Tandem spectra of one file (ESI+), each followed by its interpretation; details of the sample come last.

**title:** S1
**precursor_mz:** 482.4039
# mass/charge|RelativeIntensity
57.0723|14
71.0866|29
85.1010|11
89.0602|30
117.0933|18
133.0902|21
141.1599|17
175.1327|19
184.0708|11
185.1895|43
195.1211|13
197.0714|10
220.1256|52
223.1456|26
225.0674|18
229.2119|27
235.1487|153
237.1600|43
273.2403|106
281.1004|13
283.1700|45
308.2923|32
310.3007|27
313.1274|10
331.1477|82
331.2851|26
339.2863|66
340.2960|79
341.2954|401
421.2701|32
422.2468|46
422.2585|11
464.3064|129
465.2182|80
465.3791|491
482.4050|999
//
Ion formula probably C25H56NO7+. This scan alone may not settle the call. Elutes at 1.8 min.

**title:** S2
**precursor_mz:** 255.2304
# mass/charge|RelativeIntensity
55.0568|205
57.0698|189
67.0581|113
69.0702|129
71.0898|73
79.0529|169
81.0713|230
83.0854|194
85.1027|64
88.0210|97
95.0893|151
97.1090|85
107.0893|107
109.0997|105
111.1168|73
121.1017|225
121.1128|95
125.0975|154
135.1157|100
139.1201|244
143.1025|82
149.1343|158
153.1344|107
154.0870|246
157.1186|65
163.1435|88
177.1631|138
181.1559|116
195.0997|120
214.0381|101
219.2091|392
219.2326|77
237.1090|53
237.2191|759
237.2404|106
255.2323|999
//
Ion formula probably C16H31O2+. Elutes at 2.2 min.

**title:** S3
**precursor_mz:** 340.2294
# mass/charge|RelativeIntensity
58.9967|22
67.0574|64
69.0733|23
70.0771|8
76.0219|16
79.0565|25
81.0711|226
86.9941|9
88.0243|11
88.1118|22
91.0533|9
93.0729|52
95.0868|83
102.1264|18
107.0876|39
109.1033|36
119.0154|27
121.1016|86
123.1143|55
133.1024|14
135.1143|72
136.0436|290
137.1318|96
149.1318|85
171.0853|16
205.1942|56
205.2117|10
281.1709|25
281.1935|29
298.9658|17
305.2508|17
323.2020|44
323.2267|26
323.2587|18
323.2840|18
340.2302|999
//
Precursor loses NH3 to 323.2020. By mass alone: 149.1318 C11H17+, 137.1318 C10H17+, 121.1016 C9H13+, 88.1118 C5H14N+. Elutes at 1.9 min.

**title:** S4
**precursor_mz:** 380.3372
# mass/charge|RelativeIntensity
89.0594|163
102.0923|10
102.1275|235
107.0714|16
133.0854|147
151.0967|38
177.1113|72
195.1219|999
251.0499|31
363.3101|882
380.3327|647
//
Precursor loses NH3 to 363.3101. By mass alone: 102.1275 C6H16N+, 89.0594 C4H9O2+. Elutes at 1.8 min.

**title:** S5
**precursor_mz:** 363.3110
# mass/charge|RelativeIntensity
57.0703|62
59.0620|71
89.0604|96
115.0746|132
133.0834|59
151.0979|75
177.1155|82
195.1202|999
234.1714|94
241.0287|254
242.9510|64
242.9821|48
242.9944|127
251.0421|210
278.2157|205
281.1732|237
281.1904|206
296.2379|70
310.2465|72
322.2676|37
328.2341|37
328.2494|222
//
Ion formula probably C20H43O5+. Elutes at 1.8 min.

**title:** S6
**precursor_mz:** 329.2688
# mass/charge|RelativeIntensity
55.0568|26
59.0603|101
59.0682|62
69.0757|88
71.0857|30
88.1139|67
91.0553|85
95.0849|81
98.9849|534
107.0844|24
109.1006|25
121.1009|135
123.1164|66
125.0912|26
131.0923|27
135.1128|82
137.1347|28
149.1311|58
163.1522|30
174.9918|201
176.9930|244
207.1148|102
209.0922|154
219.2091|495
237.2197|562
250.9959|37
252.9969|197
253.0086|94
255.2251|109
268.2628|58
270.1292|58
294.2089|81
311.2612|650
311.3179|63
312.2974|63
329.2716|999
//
By mass alone: 123.1164 C9H15+, 121.1009 C9H13+, 95.0849 C7H11+, 59.0603 C2H7N2+. Elutes at 1.9 min.

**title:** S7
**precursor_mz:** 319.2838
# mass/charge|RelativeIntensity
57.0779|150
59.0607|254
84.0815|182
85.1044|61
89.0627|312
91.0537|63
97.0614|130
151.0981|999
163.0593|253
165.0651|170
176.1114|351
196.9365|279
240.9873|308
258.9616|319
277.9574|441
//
By mass alone: 91.0537 C7H7+, 84.0815 C5H10N+, 59.0607 C2H7N2+. Elutes at 1.9 min.

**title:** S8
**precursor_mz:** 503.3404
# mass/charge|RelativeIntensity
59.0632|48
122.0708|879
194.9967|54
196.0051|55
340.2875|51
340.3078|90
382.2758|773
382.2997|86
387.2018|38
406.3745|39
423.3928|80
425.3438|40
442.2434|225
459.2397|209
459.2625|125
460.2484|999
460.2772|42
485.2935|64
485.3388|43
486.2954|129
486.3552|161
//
Ion C28H47N4O2S+, likely [M]+ of C28H47N4O2S; structure open. Elutes at 1.9 min.

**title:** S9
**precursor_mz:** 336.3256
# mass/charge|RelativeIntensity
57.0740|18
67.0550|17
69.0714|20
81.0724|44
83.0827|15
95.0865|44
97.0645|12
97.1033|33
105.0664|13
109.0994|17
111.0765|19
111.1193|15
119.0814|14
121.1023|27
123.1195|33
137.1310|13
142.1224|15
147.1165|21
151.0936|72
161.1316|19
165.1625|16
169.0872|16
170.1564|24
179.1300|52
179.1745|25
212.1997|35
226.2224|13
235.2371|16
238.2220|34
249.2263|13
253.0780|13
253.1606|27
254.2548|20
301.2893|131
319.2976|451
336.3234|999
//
Precursor loses NH3 to 319.2976, H2O + NH3 to 301.2893. Ranked ion formulas (unconfirmed): C22H42NO+ (42% of fragment height). Top candidate: [M+H]+ of C22H41NO. Assuming C22H42NO+: main product ions: 319.2976 C22H39O+, 301.2893 C22H37+, 212.1997 C13H26NO+, 161.1316 C12H17+, 147.1165 C11H15+. Elutes at 2.0 min.

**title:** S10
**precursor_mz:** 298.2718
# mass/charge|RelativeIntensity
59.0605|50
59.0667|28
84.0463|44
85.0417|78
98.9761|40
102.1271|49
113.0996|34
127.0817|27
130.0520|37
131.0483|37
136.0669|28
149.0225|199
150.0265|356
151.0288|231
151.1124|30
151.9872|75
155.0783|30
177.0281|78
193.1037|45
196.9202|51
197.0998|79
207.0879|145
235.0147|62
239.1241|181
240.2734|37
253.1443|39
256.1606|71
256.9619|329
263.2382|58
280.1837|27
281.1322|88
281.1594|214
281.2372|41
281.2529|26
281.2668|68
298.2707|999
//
By mass alone: 102.1271 C6H16N+, 59.0605 C2H7N2+. Elutes at 2.0 min.

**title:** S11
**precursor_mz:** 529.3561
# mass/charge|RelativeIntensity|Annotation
81.0458|9|
122.0713|397|C6H8N3+
126.0365|26|C6H8NS+
408.2938|469|C24H42NO2S+ (C6H7N3 lost)
527.6765|10|
529.3575|999|precursor
//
Ion C30H49N4O2S+, likely [M]+ of C30H49N4O2S; structure open. Class: Diazines. Elutes at 1.9 min.
Possible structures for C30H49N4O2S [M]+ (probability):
  0.14 CCCCCCCCC=CCCCCCCCC(=O)OCCc1sc[n+](Cc2cnc(C)nc2N)c1C (in silico)
  0.86 not listed

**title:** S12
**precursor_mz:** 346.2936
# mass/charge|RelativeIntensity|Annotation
55.0568|22|
57.0740|15|
67.0559|25|
69.0706|32|
79.0544|19|
81.0709|45|
83.0864|30|
93.0699|28|
95.0856|42|C7H11+
97.1020|31|
98.9833|56|
107.0852|23|
109.0995|23|
111.0824|13|
111.1151|19|
121.1014|110|C9H13+
123.1156|36|
125.0944|14|
135.1160|137|C10H15+
137.1322|52|C10H17+
139.1128|13|
149.1321|50|C11H17+ (C8H23NO4 lost)
153.1260|15|
163.1468|32|
174.9923|20|
176.9873|10|
177.1616|16|
219.2097|381|C16H27+ (C3H13NO4 lost)
237.2203|575|C16H29O+ (C3H11NO3 lost)
252.9946|32|
255.2301|130|
311.2576|735|C19H35O3+ (H2O + NH3 lost)
329.0061|125|
329.0800|29|
329.2685|999|C19H37O4+ (NH3 lost)
346.2972|318|precursor
//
Ion C19H40NO4+, likely [M+NH4]+ of C19H36O4; structure open. Class: Glycerolipids. Elutes at 2.1 min.

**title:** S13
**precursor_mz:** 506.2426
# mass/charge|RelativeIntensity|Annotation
117.0098|10|
147.0190|73|
175.0153|15|
241.0564|10|
321.0268|297|C11H15O7P2+ (C12H27N lost)
335.1728|11|
365.3050|49|
377.0904|931|C15H23O7P2+ (C8H19N lost)
433.1529|629|C19H31O7P2+ (C4H11N lost)
488.3167|19|
489.2162|999|C23H39O7P2+ (NH3 lost)
506.2433|306|precursor
//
Ion C23H42NO7P2+, likely [M+NH4]+ of C23H38O7P2; structure open. Elutes at 2.2 min.
Possible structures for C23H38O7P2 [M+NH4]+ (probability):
  0.18 CC(C)(C)c1cc(C(C)(C)C)c(OP2OCC3(CO2)COP(=O)(O)OC3)c(C(C)(C)C)c1 (in silico)
  0.82 not listed

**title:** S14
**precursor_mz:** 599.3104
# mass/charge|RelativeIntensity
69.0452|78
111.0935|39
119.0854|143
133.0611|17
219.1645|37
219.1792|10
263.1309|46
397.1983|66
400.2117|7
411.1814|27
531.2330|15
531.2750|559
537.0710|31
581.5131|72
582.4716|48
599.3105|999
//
By mass alone: 119.0854 C9H11+, 69.0452 C3H5N2+. Elutes at 2.1 min.

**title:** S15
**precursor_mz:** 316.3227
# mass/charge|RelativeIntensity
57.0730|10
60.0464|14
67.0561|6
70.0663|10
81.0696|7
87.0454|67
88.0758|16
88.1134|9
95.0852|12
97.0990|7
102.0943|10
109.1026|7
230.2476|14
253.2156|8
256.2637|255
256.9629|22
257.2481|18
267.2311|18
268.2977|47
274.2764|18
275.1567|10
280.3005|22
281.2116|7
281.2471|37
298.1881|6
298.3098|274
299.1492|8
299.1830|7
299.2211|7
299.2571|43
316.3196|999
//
Ranked ion formulas (unconfirmed): C19H42NO2+ (47% of fragment height). Top candidate: [M+H]+ of C19H41NO2. Assuming C19H42NO2+: peaks explained: 298.3098 C19H40NO+, 280.3005 C19H38N+, 257.2481 C16H33O2+, 256.2637 C16H34NO+, 230.2476 C14H32NO+, 95.0852 C7H11+, 88.0758 C4H10NO+. Elutes at 2.0 min.

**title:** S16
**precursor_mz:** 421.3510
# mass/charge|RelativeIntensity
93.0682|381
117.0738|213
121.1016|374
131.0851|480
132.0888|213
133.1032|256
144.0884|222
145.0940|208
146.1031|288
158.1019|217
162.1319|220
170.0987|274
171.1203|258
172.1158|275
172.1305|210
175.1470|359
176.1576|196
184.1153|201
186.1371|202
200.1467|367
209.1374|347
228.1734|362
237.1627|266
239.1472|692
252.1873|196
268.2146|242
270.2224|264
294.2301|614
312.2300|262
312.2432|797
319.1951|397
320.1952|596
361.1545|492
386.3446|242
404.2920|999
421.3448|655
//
By mass alone: 131.0851 C10H11+, 121.1016 C9H13+. Elutes at 2.1 min.

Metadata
Sample origin: Homo sapiens
Study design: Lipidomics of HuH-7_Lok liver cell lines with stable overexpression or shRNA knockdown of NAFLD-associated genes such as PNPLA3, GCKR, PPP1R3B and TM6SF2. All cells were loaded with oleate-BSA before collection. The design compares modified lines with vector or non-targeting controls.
Medium: delipidated serum DMEM
Strain: HuH-7_Lok
Genotype: TM6SF2 knockdown (shRNA)
Dose: 200 µM oleate for 24 h
Material: HuH-7_Lok liver cell line cells
Treatment: BSA-oleate
Study: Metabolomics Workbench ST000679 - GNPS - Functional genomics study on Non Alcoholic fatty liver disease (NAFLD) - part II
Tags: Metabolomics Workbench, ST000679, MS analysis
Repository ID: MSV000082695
